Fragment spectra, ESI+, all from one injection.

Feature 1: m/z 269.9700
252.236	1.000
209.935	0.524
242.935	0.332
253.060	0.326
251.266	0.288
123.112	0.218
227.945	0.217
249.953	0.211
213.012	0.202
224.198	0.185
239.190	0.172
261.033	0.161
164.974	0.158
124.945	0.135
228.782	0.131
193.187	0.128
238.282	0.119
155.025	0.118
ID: Reads as inorganic or metal-containing ion. A better scan would help confirm this. RT 1.7 min.

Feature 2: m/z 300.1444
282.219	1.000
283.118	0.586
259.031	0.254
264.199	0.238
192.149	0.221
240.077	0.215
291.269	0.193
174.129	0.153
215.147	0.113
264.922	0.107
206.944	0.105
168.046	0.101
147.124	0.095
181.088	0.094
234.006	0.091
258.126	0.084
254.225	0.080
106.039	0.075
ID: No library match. No formula scored well. Losses from the precursor: NH3 to 283.118. Fragments with one fitting formula: 147.124 C5H15N4O+. RT 1.7 min.

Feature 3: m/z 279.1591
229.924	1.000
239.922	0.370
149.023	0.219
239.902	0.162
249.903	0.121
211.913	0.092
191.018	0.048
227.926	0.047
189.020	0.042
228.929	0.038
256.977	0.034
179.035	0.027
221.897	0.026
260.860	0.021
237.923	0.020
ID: Ion formula probably C16H23O4+. Much of the strong signal is not assigned to this ion. RT 1.8 min.

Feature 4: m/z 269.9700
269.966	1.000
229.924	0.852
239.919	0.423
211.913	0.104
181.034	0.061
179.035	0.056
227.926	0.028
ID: Reads as inorganic or metal-containing ion. RT 1.7 min.

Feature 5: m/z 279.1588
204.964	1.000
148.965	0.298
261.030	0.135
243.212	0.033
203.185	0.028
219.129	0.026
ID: Composition C16H23O4+; not identified further. A better scan would help confirm this. Much of the strong signal is not assigned to this ion. RT 1.6 min.

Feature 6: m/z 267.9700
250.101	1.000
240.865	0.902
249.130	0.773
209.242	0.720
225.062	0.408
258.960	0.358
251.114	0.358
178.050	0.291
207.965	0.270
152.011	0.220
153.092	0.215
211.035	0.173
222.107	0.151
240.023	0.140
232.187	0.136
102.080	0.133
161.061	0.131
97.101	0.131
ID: Reads as inorganic or metal-containing ion. A better scan would help confirm this. RT 1.6 min.

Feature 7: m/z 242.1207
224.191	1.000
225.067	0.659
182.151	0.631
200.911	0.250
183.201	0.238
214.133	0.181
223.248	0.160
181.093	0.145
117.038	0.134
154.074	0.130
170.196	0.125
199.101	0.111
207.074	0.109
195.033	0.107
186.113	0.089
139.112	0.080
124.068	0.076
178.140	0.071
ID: Ion formula probably C12H20NO2S+. A better scan would help confirm this. Much of the strong signal is not assigned to this ion. RT 1.8 min.

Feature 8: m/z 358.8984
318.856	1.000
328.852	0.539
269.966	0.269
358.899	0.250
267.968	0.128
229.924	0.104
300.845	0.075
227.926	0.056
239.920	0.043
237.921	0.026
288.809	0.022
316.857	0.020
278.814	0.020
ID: Reads as inorganic or metal-containing ion. RT 1.7 min.

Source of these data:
Source: Homo sapiens
MS platform: LTQ Velos ETD
Study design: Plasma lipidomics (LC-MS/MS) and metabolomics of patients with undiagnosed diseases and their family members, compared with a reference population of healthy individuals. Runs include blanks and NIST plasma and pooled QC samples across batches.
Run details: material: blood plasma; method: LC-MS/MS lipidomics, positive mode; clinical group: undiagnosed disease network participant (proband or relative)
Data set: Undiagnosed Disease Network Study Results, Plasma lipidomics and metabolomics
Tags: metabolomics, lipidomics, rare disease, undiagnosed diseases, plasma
